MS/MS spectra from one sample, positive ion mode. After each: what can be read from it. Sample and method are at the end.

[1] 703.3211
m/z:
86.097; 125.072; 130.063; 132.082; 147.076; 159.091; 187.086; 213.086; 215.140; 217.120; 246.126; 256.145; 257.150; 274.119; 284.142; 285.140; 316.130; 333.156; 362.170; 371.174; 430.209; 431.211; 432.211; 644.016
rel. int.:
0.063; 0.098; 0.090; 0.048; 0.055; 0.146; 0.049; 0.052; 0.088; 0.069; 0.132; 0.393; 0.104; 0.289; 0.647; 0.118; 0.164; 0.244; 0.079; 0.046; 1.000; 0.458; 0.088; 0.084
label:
C5H12N+; C6H9N2O+; -; C9H10N+; C5H11N2O3+; C10H11N2+; C11H11N2O+; C9H13N2O4+; C10H19N2O3+; -; C15H18O3+•; C15H18N3O+; -; C14H16N3O3+; C21H18N+; -; -; -; -; -; C21H28N5O5+; -; -; -
Result: [M+H]+ of C35H42N8O8; probably NC(=O)CCC(NC(=O)C(Cc1c[nH]c2ccccc12)NC(=O)C1CCCN1C(=O)C(Cc1c[nH]c2ccccc12)NC(=O)C(N)CO)C(=O)O or a near isomer. Elutes at 4.3 min.
Candidates for C35H42N8O8 [M+H]+, with the chance of each: NC(=O)CCC(NC(=O)C(Cc1c[nH]c2ccccc12)NC(=O)C1CCCN1C(=O)C(Cc1c[nH]c2ccccc12)NC(=O)C(N)CO)C(=O)O 0.74; something else 0.26

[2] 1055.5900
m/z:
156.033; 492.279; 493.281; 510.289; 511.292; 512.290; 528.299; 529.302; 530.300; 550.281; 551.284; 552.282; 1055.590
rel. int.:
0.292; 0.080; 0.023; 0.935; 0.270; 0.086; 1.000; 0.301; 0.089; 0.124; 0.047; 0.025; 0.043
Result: Ion formula probably C54H91N2O14S2+. Elutes at 5.0 min.

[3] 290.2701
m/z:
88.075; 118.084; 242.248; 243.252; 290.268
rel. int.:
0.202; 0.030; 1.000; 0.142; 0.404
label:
C4H10NO+; -; C15H32NO+ (CH4O2 lost); -; C16H36NO3+ (precursor)
Result: Ion formula probably C16H36NO3+. Elutes at 5.3 min.
Candidates for C16H36NO3 [M]+, with the chance of each: dodecyl-hydroxy-bis(2-hydroxyethyl)azanium, CCCCCCCCCCCC[N+](O)(CCO)CCO 0.43; something else 0.57

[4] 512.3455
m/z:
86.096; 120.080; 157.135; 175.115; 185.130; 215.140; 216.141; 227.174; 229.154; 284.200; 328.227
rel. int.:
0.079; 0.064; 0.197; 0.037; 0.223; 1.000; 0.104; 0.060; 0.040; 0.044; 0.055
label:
C5H12N+; C8H10N+; -; -; -; C10H19N2O3+; -; -; -; -; -
Result: Likely formula C25H45N5O6 ([M+H]+, ion C25H46N5O6+). Elutes at 4.3 min.
Candidates for C25H45N5O6 [M+H]+, with the chance of each: CCC(C)C(NC(=O)C(C)N)C(=O)NC(CC(C)C)C(=O)N1CCCC1C(=O)NC(C(=O)O)C(C)C (in silico) 0.04; CC(C)CC(NC(=O)C(C)N)C(=O)NC(CC(C)C)C(=O)N1CCCC1C(=O)NC(C(=O)O)C(C)C (in silico) 0.04; CCC(C)C(NC(=O)C(C)N)C(=O)NC(C(=O)N1CCCC1C(=O)NC(C(=O)O)C(C)C)C(C)CC (in silico) 0.03; something else 0.89

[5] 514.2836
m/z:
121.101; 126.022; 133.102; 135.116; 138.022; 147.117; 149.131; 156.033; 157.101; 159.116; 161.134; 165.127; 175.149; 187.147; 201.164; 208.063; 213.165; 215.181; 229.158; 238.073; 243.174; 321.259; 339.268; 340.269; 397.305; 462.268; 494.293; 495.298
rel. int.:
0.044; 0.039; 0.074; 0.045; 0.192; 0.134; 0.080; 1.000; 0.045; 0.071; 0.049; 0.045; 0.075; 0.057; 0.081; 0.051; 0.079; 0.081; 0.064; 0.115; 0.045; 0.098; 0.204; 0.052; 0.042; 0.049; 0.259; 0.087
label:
C9H13+; -; C10H13+; -; C3H8NO3S+; C11H15+; -; C3H10NO4S+; C12H13+; C12H15+; C12H17+; C11H17O+; C13H19+; -; C15H21+; C7H14NO4S+; C16H21+; C16H23+; C16H21O+; C8H16NO5S+; C17H23O+; C24H33+ (C2H11NO7S lost); C24H35O+ (C2H9NO6S lost); -; -; -; -; -
Result: Tentatively 7-oxo-taurodeoxycholate, CC(CCC(=O)NCCS(=O)(=O)O)C1CCC2C3C(=O)CC4CC(O)CCC4(C)C3CC(O)C12C (C26H43NO7S, [M+H]+). This scan alone may not settle the call. Elutes at 4.7 min.
Candidates for C26H43NO7S [M+H]+, with the chance of each: 7-oxo-taurodeoxycholate, CC(CCC(=O)NCCS(=O)(=O)O)C1CCC2C3C(=O)CC4CC(O)CCC4(C)C3CC(O)C12C 0.56; something else 0.44

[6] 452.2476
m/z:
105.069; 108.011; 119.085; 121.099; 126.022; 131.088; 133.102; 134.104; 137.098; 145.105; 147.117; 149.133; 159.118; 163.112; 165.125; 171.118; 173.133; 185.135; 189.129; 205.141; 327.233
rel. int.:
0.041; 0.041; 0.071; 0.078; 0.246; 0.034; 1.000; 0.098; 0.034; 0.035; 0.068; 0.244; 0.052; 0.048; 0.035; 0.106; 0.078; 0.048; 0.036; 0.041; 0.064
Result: Fragments with one fitting formula: 173.133 C13H17+, 171.118 C13H15+, 159.118 C12H15+, 149.133 C11H17+, 147.117 C11H15+, 133.102 C10H13+, 119.085 C9H11+. No formula scored well. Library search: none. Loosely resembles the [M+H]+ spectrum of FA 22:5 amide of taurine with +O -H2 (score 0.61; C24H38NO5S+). Elutes at 4.8 min.

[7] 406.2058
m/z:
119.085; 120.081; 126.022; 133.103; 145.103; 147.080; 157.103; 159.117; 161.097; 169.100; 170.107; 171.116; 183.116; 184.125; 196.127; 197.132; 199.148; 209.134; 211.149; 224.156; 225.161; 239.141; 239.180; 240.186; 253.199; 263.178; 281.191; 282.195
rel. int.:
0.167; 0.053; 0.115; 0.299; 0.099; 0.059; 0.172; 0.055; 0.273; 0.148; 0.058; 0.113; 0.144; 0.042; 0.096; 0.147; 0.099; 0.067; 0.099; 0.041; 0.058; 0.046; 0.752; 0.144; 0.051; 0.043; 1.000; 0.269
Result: Fragments with one fitting formula: 159.117 C12H15+, 120.081 C8H10N+, 119.085 C9H11+. No formula scored well. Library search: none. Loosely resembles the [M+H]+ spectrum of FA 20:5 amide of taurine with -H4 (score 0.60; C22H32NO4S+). Elutes at 4.6 min.

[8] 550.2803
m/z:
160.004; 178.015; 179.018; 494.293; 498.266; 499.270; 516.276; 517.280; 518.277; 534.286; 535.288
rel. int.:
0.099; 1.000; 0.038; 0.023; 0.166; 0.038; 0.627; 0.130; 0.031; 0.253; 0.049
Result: Ion formula probably C27H45NNaO7S+. This scan alone may not settle the call. Elutes at 4.8 min.

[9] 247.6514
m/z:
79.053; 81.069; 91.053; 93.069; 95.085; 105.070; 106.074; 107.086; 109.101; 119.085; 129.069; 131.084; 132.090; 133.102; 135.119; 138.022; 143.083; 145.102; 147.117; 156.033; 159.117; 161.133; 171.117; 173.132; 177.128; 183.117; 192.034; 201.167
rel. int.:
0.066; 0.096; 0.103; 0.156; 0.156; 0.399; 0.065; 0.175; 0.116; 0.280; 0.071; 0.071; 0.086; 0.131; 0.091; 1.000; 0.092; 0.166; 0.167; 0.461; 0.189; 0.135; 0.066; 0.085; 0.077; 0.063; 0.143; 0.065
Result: No formula scored well. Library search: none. Elutes at 5.2 min.

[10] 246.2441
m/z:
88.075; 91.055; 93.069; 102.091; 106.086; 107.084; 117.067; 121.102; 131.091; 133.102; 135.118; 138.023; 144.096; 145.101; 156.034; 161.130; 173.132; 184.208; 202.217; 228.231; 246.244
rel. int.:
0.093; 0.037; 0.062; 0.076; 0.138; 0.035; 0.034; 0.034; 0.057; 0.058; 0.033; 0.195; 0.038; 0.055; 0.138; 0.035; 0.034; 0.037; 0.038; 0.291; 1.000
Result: Ion formula probably C14H32NO2+. Elutes at 4.9 min.

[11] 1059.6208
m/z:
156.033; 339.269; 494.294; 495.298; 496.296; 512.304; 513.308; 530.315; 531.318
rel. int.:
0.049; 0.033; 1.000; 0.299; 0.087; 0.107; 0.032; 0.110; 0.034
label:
C3H10NO4S+; -; -; -; -; -; -; -; -
Result: Ion formula probably C54H95N2O14S2+. Class: Steroids and steroid derivatives. Elutes at 4.9 min.
Candidates for C27H47NO7S [2M+H]+, with the chance of each: CC(CCC(=O)NC(CO)CS(=O)(=O)O)C1CCC2C3CCC4CC(O)CCC4(C)C3CC(O)C12C 0.11; CC(CCC(=O)NC(CO)CS(=O)(=O)O)C1CCC2C3C(O)CC4CC(O)CCC4(C)C3CCC12C (in silico) 0.10; CC(CCC(=O)N(C)CCS(=O)(=O)O)C1CCC2C3C(O)C(O)C4CC(O)CCC4(C)C3CCC12C 0.06; CC(CCC(=O)NCC(O)CS(=O)(=O)O)C1CCC2C3C(O)CC4CC(O)CCC4(C)C3CCC12C (in silico) 0.04; something else 0.69

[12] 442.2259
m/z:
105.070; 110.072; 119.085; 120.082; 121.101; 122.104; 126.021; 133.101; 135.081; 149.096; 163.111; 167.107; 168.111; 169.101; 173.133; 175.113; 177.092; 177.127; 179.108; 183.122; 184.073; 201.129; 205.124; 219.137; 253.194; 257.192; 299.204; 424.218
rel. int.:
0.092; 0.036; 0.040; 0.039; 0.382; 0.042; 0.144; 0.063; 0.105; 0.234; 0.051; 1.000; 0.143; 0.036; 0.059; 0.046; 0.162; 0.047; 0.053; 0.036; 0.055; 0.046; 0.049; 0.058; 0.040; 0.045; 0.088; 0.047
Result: Formula candidates: C22H36NO6S+ (score 0.67, explains 91%). Under C22H36NO6S+: fragments: 424.218 C22H34NO5S+, 299.204 C17H31O2S+, 253.194 C19H25+, 219.137 C14H19O2+, 205.124 C10H21O2S+, 201.129 C14H17O+, 177.127 C12H17O+, 177.092 C11H13O2+, 175.113 C12H15O+, 173.133 C13H17+, 167.107 C10H15O2+, 163.111 C11H15O+, 149.096 C10H13O+, 135.081 C9H11O+, 133.101 C10H13+, 126.021 C2H8NO3S+, 121.101 C9H13+, 119.085 C9H11+, 105.070 C8H9+. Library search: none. Elutes at 4.5 min.

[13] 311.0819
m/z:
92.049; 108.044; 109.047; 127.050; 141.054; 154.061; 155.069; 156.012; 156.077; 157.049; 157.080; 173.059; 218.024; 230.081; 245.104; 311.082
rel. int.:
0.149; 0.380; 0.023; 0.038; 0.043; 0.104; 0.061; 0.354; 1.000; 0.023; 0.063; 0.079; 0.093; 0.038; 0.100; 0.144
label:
C6H6N+; C6H6NO+; -; -; -; C6H8N3O2+ (C6H7NO2S lost); -; C6H6NO2S+ (C6H9N3O2 lost); C6H10N3O2+ (C6H5NO2S lost); -; -; -; C6H8N3O4S+ (C6H7N lost); -; C12H13N4O2+ (H2O2S lost); C12H15N4O4S+ (precursor)
Result: [M+H]+ of C12H14N4O4S, probably Sulfadimethoxine, COc1cc(NS(=O)(=O)c2ccc(N)cc2)nc(OC)n1. Class: Benzene and substituted derivatives. Elutes at 4.8 min.
Candidates for C12H14N4O4S [M+H]+, with the chance of each: Sulfadimethoxine, COc1cc(NS(=O)(=O)c2ccc(N)cc2)nc(OC)n1 0.79; sulphamoprine, COc1cc(OC)nc(NS(=O)(=O)c2ccc(N)cc2)n1 0.09; Sulfadoxine, COc1ncnc(NS(=O)(=O)c2ccc(N)cc2)c1OC 0.05; something else 0.07

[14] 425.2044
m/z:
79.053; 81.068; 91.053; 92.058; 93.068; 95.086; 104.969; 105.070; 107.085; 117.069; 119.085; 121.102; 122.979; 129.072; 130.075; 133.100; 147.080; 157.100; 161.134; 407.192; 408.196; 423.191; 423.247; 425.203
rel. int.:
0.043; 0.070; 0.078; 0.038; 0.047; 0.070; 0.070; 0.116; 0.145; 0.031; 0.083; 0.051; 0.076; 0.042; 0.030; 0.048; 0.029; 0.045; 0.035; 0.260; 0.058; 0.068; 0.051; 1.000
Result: Precursor loses H2O to 407.192. Fragments with one fitting formula: 121.102 C9H13+, 119.085 C9H11+, 107.085 C8H11+, 105.070 C8H9+, 95.086 C7H11+. No formula scored well. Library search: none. Elutes at 5.4 min.

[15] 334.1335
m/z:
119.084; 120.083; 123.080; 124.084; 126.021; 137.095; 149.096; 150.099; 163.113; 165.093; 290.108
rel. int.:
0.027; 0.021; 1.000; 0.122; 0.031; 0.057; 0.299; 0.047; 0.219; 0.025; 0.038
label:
-; -; C8H11O+; -; -; C9H13O+ (C5H11NO5S lost); C10H13O+ (C4H11NO5S lost); -; -; -; -
Result: Ion formula probably C14H24NO6S+. This ion alone may not settle the call. Elutes at 4.1 min.

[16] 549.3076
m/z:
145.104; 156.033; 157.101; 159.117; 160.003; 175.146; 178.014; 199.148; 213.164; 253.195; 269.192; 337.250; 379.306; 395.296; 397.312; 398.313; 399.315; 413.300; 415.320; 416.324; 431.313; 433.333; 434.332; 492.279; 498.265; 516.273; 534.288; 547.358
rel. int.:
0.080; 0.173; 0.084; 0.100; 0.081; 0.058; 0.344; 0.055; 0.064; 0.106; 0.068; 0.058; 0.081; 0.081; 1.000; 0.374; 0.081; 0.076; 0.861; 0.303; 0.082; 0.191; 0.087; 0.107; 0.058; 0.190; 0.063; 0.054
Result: Ion formula probably C27H49O9S+. This ion alone may not settle the call. Elutes at 4.7 min.

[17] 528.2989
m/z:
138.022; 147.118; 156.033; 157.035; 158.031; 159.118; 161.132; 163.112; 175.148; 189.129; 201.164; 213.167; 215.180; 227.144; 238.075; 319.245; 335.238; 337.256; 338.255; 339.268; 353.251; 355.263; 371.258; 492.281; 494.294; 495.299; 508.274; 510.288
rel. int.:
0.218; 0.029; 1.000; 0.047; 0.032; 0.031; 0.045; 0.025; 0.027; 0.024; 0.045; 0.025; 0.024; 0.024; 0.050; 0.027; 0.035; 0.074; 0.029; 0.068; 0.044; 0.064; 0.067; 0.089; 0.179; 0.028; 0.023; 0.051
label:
C3H8NO3S+; -; C3H10NO4S+; -; -; -; C12H17+; -; -; -; C15H21+; -; -; -; C8H16NO5S+; -; -; -; -; C24H35O+ (C3H11NO6S lost); C21H37O2S+ (C6H9NO5 lost); C24H35O2+ (C3H11NO5S lost); C24H35O3+ (C3H11NO4S lost); C27H42NO5S+ (2 H2O lost); -; -; -; C27H44NO6S+ (H2O lost)
Result: Likely formula C27H45NO7S ([M+H]+, ion C27H46NO7S+). Class: Steroids and steroid derivatives. This scan alone may not settle the call. Elutes at 4.8 min.
Candidates for C27H45NO7S [M+H]+, with the chance of each: CC(CCC(=O)NC(CO)CS(=O)(=O)O)C1CCC2C3C(=O)CC4CC(O)CCC4(C)C3CCC12C (in silico) 0.16; something else 0.84

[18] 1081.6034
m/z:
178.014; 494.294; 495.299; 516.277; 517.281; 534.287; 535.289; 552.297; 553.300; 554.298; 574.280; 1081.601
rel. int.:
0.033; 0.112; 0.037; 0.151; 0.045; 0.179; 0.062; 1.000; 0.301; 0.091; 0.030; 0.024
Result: Composition C54H94N2NaO14S2+; not identified further. Some main peaks are unassigned, so the spectrum may be mixed. Elutes at 4.9 min.

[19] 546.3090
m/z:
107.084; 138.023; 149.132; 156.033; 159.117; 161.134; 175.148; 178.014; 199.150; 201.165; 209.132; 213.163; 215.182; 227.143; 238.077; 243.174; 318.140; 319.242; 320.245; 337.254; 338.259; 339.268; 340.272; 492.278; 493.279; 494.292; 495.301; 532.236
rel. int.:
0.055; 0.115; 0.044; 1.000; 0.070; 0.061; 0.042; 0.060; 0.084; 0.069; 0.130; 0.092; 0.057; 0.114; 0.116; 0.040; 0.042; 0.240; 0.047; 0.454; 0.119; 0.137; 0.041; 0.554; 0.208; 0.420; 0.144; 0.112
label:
C8H11+; C3H8NO3S+; C11H17+; C3H10NO4S+; C12H15+; -; C13H19+; -; C15H19+; -; C16H17+; C16H21+; C13H27S+; C16H19O+; C19H10+•; C17H23O+; -; C24H31+; -; -; -; C24H35O+; -; C27H42NO5S+ (3 H2O lost); -; -; -; -
Result: Likely formula C27H47NO8S ([M+H]+, ion C27H48NO8S+). Elutes at 4.9 min.
Candidates for C27H47NO8S [M+H]+, with the chance of each: CC(CCC(=O)NC(CO)CS(=O)(=O)O)C1CCC2C3C(O)CC4CC(O)CCC4(C)C3CC(O)C12C 0.12; CC(CCC(=O)NC(CO)CS(=O)(=O)O)C1CCC2C3C(O)C(O)C4CC(O)CCC4(C)C3CCC12C (in silico) 0.04; something else 0.84

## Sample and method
Organism or sample type: Kyphosus sandwicensis
MS platform: maXis
Preparation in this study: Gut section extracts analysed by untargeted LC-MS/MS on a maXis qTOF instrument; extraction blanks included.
Run details: treatment: Sargassum diet; material: gut (foregut or midgut); setting: farmed
Dataset: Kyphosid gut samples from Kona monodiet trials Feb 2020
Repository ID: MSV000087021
